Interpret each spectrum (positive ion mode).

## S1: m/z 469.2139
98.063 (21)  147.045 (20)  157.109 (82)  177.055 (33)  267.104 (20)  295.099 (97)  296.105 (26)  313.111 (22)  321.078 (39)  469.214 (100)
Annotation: No formula scored well. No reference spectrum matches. tR 3.9 min.

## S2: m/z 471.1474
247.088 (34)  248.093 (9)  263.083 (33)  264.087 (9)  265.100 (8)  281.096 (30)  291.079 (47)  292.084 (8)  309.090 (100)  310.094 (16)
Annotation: No formula scored well. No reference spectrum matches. tR 4.1 min.

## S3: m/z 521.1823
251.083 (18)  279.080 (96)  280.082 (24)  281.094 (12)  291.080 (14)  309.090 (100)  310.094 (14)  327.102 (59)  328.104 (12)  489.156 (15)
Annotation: Precursor loses CH4O to 489.156. No formula scored well. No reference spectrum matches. tR 4.0 min.

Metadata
Source given for the study: food metagenome
Mass spectrometer: maXis
Run details: method: C18 RP-UHPLC, Bruker maXis Impact Q-TOF, positive mode LC-MS/MS; material: food and beverage; extract: ethanol
Study: Global Foodomics dataset 3500
